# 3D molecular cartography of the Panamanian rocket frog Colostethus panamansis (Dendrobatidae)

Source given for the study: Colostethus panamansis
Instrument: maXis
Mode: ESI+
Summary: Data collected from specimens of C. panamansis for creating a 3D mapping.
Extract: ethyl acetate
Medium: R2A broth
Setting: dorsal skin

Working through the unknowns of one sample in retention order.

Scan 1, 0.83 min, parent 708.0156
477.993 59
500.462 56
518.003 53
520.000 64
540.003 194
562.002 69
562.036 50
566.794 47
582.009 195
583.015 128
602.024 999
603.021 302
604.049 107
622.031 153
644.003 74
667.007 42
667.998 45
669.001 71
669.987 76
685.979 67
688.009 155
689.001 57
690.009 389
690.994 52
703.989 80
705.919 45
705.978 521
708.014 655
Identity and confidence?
Losses from the precursor: H2O to 690.009, HF to 688.009.

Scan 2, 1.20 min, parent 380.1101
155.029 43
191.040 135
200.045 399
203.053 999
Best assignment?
Losses from the precursor: C6H12O6 to 200.045. Ranked ion formulas (unconfirmed): C19H17F3NO4+, score 0.45.

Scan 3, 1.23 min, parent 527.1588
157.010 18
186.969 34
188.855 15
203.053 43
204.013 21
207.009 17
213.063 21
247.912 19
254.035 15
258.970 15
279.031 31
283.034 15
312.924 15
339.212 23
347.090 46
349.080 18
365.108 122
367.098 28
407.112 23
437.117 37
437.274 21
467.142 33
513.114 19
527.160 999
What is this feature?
Losses from the precursor: C6H10O5 to 365.108, C12H20O10 to 203.053. C18H32NaO16+; most likely C18H32O16 as [M+Na]+. No structure assigned. Class: Organooxygen compounds. (p = 0.83)

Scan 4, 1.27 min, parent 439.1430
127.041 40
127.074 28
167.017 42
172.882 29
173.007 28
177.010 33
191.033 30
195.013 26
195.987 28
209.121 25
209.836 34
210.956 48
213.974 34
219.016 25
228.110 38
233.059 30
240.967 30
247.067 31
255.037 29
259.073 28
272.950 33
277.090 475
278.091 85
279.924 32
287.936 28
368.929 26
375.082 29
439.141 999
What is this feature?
Losses from the precursor: C6H10O5 to 277.090. C15H28NaO13+; most likely C15H28O13 as [M+Na]+. No structure assigned. Class: Glycerolipids. A better scan would help confirm this. (p = 0.80)

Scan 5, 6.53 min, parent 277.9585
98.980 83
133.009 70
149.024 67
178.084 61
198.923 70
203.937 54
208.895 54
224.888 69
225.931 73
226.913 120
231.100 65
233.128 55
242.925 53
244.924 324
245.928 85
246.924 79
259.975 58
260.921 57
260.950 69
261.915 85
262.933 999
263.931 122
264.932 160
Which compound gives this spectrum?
Reads as inorganic or metal-containing ion. A better scan would help confirm this. (p = 0.70)

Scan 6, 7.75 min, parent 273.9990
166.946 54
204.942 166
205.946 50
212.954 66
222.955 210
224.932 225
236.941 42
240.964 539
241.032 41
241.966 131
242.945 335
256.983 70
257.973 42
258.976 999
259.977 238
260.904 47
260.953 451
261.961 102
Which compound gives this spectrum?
Reads as inorganic or metal-containing ion. (p = 0.80)

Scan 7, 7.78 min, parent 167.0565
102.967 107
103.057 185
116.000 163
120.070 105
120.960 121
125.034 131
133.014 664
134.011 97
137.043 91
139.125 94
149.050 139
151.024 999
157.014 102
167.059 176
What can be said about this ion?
Peaks explained: 151.024 C5H3N4O2+, 125.034 C5H5N2O2+. Ion formula probably C6H7N4O2+. (p = 0.52)

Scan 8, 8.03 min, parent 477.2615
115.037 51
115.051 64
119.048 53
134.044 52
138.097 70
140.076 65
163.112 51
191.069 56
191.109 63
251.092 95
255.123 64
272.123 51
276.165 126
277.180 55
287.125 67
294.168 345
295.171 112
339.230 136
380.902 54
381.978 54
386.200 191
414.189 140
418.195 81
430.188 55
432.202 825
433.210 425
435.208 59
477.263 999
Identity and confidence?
Losses from the precursor: C2H7N to 432.202, C3H9NO2 to 386.200.

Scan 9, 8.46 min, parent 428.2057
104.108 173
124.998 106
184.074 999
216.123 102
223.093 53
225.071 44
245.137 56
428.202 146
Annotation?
Probably LPC 9:1;O2, C17H34NO9P, as [M+H]+. (p = 0.74)

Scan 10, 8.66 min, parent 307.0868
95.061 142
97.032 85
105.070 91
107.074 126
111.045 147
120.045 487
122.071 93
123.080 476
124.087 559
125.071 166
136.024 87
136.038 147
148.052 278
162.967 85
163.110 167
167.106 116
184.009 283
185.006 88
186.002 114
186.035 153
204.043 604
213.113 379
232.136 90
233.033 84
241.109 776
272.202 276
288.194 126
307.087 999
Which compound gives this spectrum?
C13H15N4O3S+; most likely C13H14N4O3S as [M+H]+. No structure assigned. Class: Benzene and substituted derivatives. (p = 0.90).
Candidates for C13H14N4O3S [M+H]+, with the chance of each: formylsulfamethin, Cc1cc(NS(=O)(=O)c2ccc(NC=O)cc2)nc(C)n1: 0.17 | Cc1cc(C)nc(NS(=O)(=O)c2ccc(NC=O)cc2)n1: 0.16 | C=Nc1ccc(S(=O)(=O)Nc2nc(C)cc(C)n2)cc1O (in silico): 0.08 | 4-[(4,6-dimethylpyrimidin-2-yl)sulfamoyl]benzamide, Cc1cc(C)nc(NS(=O)(=O)c2ccc(C(N)=O)cc2)n1: 0.03 | something else: 0.56

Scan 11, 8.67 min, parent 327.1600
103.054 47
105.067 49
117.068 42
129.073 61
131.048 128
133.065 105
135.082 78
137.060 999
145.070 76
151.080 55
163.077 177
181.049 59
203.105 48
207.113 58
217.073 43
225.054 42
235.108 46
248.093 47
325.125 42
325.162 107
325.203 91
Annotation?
Main product ions: 203.105 C13H15O2+, 181.049 C9H9O4+, 163.077 C10H11O2+, 137.060 C8H9O2+, 133.065 C9H9O+, 131.048 C9H7O+. C20H23O4+; most likely C20H22O4 as [M+H]+. No structure assigned. (p = 0.81)

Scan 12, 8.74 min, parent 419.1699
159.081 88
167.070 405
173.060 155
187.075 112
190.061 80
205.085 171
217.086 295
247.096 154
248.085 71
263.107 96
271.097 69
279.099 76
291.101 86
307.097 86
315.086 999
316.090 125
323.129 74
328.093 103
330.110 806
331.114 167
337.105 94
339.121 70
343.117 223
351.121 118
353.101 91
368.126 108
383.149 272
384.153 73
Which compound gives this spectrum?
Losses from the precursor: 2 H2O to 383.149. Peaks explained: 315.086 C17H15O6+, 167.070 C9H11O3+. [M+H]+ of C22H26O8; probably syringaresinol, COc1cc(C2OCC3C(c4cc(OC)c(O)c(OC)c4)OCC23)cc(OC)c1O or a near isomer. (p = 0.78).
Candidates for C22H26O8 [M+H]+, with the chance of each: syringaresinol, COc1cc(C2OCC3C(c4cc(OC)c(O)c(OC)c4)OCC23)cc(OC)c1O: 0.41 | something else: 0.59

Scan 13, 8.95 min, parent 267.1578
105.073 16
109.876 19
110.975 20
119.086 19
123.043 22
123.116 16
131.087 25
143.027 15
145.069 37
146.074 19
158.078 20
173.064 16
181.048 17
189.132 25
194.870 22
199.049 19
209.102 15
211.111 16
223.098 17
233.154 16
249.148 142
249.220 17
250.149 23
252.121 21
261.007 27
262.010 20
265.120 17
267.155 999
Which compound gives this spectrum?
Losses from the precursor: H2O to 249.148. Ranked ion formulas (unconfirmed): C15H23O4+, score 0.80. Top candidate: [M+H]+ of C15H22O4.

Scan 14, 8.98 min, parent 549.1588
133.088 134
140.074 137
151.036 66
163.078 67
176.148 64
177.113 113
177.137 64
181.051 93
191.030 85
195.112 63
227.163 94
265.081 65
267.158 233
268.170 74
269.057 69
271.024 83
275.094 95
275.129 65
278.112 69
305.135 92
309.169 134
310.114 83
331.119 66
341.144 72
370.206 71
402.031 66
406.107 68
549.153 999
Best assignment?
Ion formula probably C24H30NaO13+. This ion alone may not settle the call. (p = 0.79)

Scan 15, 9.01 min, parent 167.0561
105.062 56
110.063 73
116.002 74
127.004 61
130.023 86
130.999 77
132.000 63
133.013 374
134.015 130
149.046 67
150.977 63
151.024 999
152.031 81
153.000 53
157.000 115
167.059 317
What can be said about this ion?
C5H11O6+; most likely C5H10O6 as [M+H]+. No structure assigned. A better scan would help confirm this. (p = 0.75)

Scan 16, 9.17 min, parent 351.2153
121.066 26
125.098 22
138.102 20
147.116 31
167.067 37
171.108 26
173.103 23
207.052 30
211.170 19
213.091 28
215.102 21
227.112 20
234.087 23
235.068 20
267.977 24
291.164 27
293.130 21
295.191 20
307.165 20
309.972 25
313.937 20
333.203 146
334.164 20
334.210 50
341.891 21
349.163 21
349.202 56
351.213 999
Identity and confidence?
Losses from the precursor: H2O to 333.203. Ion formula probably C20H31O5+. A better scan would help confirm this.

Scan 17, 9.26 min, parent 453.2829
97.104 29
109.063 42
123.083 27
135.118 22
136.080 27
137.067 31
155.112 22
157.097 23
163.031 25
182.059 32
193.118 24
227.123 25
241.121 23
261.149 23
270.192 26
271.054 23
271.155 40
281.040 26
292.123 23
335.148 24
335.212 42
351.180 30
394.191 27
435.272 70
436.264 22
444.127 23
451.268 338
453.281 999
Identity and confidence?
Losses from the precursor: H2O to 435.272. By mass alone: 135.118 C10H15+.

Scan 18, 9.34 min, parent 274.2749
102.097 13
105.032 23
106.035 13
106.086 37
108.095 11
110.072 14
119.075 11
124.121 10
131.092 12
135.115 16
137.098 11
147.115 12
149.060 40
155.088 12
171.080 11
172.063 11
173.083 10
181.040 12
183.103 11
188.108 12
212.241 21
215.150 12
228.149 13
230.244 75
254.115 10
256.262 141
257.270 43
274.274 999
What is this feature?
Losses from the precursor: H2O to 256.262. Main product ions: 256.262 C16H34NO+, 106.086 C4H12NO2+. C16H36NO2+; most likely C16H35NO2 as [M+H]+. No structure assigned. (p = 0.70)

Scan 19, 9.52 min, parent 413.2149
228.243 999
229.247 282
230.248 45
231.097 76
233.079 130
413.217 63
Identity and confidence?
Ion formula probably C19H34NaO8+.
